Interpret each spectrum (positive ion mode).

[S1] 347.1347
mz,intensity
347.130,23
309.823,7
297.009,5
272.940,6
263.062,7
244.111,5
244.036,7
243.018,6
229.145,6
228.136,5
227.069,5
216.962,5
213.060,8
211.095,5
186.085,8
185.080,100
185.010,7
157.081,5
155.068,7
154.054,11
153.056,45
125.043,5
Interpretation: Ion formula probably C15H23O9+. Observed at 110 s.
Fragment ions: 185.080 C9H13O4+; 211.095 C11H15O4+; 213.060 C6H13O8+; 227.069 C14H11O3+; 347.130 C15H23O9+ (precursor)

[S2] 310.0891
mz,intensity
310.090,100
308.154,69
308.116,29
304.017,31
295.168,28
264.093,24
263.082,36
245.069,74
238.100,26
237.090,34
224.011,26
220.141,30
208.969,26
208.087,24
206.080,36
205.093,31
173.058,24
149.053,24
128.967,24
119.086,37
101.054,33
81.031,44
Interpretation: Fragments with one fitting formula: 119.086 C9H11+. Observed at 175 s.

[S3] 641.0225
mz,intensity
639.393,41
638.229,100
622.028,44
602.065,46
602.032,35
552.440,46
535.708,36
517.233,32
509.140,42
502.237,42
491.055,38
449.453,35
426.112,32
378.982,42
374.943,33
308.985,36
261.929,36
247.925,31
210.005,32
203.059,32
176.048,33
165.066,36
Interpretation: No annotation. Observed at 220 s.

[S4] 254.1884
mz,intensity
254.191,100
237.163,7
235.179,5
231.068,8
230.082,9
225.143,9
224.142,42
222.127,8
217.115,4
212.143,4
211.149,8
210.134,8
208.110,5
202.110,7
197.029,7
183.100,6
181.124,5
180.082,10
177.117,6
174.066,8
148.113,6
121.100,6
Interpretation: Neutral losses: NH3 to 237.163. Fragments with one fitting formula: 121.100 C9H13+. Observed at 226 s.

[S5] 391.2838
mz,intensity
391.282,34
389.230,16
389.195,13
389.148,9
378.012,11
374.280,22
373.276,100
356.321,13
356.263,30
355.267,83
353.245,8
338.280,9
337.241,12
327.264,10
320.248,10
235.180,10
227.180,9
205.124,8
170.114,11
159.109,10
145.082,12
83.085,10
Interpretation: The ion is C24H39O4+. Observed at 256 s.

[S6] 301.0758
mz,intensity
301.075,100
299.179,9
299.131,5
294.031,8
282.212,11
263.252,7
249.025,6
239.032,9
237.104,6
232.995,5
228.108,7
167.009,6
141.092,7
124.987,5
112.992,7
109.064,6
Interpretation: Ion formula probably C18H15NaOP+. Another ion of the same compound would help confirm this. Observed at 262 s.

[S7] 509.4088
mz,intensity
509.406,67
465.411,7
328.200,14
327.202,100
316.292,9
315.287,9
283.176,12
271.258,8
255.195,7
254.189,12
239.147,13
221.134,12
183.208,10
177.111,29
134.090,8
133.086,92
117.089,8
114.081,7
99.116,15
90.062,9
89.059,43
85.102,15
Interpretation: Fragments with one fitting formula: 133.086 C6H13O3+, 85.102 C6H13+. Commonly read as 133.086 (polyethylene glycol unit), though other structures fit. Observed at 399 s.

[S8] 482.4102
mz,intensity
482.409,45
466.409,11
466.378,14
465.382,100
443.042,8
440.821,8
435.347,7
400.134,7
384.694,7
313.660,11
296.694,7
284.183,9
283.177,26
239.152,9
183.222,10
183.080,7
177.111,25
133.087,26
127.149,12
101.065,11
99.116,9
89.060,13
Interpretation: Neutral losses: NH3 to 465.382. Fragments with one fitting formula: 99.116 C7H15+, 89.060 C4H9O2+. Observed at 400 s.

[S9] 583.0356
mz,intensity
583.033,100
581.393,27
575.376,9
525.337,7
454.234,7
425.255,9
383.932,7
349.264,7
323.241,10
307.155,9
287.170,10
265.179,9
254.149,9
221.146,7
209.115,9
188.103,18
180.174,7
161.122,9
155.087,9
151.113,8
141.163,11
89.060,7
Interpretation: Fragments with one fitting formula: 141.163 C10H21+, 89.060 C4H9O2+. Commonly read as 89.060 (polyethylene glycol unit), though other structures fit. Observed at 467 s.

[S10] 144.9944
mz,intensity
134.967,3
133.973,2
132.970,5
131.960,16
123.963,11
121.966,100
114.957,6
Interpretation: Likely inorganic or metal-containing ion. Observed at 626 s.
